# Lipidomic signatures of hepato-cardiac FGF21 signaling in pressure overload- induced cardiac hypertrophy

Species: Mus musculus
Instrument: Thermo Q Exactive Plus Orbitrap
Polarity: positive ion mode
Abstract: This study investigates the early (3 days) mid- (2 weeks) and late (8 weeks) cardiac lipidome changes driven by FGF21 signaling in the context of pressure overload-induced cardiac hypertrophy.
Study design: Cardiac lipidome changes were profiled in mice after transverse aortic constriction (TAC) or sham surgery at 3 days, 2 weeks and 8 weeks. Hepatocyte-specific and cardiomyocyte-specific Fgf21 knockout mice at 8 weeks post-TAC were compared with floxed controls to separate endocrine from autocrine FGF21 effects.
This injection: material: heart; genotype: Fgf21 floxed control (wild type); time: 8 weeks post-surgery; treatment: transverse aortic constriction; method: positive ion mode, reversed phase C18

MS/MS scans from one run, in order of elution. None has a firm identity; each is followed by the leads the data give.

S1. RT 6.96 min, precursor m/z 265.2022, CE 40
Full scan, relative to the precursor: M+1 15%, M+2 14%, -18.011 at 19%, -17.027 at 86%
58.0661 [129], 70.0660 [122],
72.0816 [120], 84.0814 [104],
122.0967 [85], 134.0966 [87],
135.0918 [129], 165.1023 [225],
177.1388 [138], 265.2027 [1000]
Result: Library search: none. No formula scored well. Low-mass fragments fit 84.0814 C5H10N+, 72.0816 C4H10N+, 70.0660 C4H8N+.

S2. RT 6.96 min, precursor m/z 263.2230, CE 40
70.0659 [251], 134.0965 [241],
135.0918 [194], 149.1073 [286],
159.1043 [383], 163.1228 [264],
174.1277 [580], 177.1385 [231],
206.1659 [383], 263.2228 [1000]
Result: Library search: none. No formula scored well. Low-mass fragments fit 70.0659 C4H8N+. The spectrum may be mixed.

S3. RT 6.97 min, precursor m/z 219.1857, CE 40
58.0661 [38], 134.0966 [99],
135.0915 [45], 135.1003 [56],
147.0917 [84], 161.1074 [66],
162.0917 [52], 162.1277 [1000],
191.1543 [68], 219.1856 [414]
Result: Best ion formula, uncertain: C14H23N2+. This spectrum alone may not be enough to confirm it. (p = 0.81) The spectrum may be mixed.
Assigned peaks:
- 147.0917 = C9H11N2+ loss of C5H12
- 161.1074 = C10H13N2+ loss of C4H10
- 162.1277 = C11H16N+ loss of C3H7N
- 191.1543 = C12H19N2+ loss of C2H4
- 219.1856 = C14H23N2+ (precursor)

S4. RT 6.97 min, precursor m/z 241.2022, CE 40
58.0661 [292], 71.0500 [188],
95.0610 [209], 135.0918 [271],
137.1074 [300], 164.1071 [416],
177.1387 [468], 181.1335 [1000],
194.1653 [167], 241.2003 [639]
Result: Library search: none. No formula scored well. Low-mass fragments fit 95.0610 C5H7N2+. The spectrum may be mixed.

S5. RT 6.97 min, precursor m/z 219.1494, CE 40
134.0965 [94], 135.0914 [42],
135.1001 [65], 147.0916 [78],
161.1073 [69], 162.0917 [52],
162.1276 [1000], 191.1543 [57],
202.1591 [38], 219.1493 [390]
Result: Best ion formula, uncertain: C13H19N2O+. This spectrum alone may not be enough to confirm it. (p = 0.71) The spectrum may be mixed.
Assigned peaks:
- 147.0916 = C9H11N2+ loss of C4H8O
- 161.1073 = C10H13N2+ loss of C3H6O
- 162.0917 = C10H12NO+ loss of C3H7N
- 162.1276 = C11H16N+ loss of C2H3NO
- 219.1493 = C13H19N2O+ (precursor)

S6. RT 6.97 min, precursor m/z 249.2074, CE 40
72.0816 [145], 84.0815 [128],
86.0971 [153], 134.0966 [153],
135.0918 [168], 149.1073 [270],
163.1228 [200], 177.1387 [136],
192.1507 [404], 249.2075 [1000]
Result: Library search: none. No formula scored well. Low-mass fragments fit 86.0971 C5H12N+, 84.0815 C5H10N+, 72.0816 C4H10N+. The spectrum may be mixed.

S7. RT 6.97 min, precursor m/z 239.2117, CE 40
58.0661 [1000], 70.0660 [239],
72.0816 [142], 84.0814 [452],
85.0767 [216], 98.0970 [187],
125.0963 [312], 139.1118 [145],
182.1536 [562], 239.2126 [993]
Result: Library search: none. No formula scored well. Low-mass fragments fit 98.0970 C6H12N+, 85.0767 C4H9N2+, 84.0814 C5H10N+, 72.0816 C4H10N+, 70.0660 C4H8N+. The spectrum may be mixed.

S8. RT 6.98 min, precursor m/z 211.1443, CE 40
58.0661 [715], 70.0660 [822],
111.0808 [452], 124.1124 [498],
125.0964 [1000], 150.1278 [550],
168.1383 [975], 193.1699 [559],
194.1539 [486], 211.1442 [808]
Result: Best ion formula, uncertain: C11H19N2O2+. (p = 0.69) The spectrum may be mixed.
Assigned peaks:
- 58.0661 = C3H8N+ loss of C8H11NO2
- 70.0660 = C4H8N+ loss of C7H11NO2
- 111.0808 = C7H11O+ loss of C4H8N2O
- 124.1124 = C8H14N+ loss of C3H5NO2
- 125.0964 = C8H13O+ loss of C3H6N2O
- 150.1278 = C10H16N+ loss of CH3NO2
- 168.1383 = C10H18NO+ loss of HNCO
- 211.1442 = C11H19N2O2+ (precursor)

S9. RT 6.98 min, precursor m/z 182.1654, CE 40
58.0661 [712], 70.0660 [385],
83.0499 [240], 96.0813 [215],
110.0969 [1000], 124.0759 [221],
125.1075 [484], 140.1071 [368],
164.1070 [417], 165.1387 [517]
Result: Ion C10H20N3+, likely [M+H]+ of C10H19N3; structure open. (p = 0.70) The spectrum may be mixed.
Assigned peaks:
- 58.0661 = C3H8N+ loss of C7H12N2
- 70.0660 = C4H8N+ loss of C6H12N2
- 96.0813 = C6H10N+ loss of C4H10N2
- 110.0969 = C7H12N+ loss of C3H8N2
- 125.1075 = C7H13N2+ loss of C3H7N
- 165.1387 = C10H17N2+ loss of NH3

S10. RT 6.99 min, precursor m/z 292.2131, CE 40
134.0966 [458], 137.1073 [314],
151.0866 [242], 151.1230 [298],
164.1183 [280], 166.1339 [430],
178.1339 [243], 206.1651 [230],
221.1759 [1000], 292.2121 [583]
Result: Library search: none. No formula scored well. The spectrum may be mixed.

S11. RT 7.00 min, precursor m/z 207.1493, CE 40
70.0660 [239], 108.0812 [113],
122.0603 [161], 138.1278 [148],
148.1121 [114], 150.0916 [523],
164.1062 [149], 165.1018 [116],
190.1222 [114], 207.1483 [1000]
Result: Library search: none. No formula scored well. Low-mass fragments fit 122.0603 C7H8NO+, 108.0812 C7H10N+, 70.0660 C4H8N+. The spectrum may be mixed.

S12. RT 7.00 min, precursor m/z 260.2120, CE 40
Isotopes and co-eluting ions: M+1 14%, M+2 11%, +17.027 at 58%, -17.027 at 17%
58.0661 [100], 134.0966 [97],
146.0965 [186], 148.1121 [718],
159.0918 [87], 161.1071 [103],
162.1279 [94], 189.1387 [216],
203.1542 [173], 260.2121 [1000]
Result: Best ion formula, uncertain: C16H26N3+. Another ion of the same compound would help confirm this. (p = 0.78).
Assigned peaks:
- 58.0661 = C3H8N+
- 146.0965 = C10H12N+ loss of C6H14N2
- 148.1121 = C10H14N+ loss of C6H12N2
- 159.0918 = C10H11N2+ loss of C6H15N
- 162.1279 = C11H16N+ loss of C5H10N2
- 189.1387 = C12H17N2+ loss of C4H9N
- 260.2121 = C16H26N3+ (precursor)

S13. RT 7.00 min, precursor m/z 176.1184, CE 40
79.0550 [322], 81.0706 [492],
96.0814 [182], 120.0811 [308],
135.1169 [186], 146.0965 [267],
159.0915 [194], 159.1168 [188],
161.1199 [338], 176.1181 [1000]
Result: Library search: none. No formula scored well. Neutral losses: NH3 to 159.0915. Low-mass fragments fit 96.0814 C6H10N+, 81.0706 C6H9+, 79.0550 C6H7+. The spectrum may be mixed.

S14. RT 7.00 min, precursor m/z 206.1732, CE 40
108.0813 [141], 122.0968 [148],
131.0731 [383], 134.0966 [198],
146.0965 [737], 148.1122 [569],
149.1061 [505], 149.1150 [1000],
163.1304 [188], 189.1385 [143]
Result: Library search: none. No formula scored well. The spectrum may be mixed.

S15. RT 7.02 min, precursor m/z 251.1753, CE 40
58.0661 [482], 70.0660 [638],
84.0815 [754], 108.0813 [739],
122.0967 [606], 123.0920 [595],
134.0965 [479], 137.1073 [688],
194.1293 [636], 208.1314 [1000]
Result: Best ion formula, uncertain: C14H23N2O2+. This spectrum alone may not be enough to confirm it. (p = 0.59) The spectrum may be mixed.
Assigned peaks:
- 58.0661 = C3H8N+ loss of C11H15NO2
- 70.0660 = C4H8N+ loss of C10H15NO2
- 84.0815 = C5H10N+ loss of C9H13NO2
- 108.0813 = C7H10N+ loss of C7H13NO2
- 123.0920 = C7H11N2+ loss of C7H12O2
- 137.1073 = C8H13N2+ loss of C6H10O2
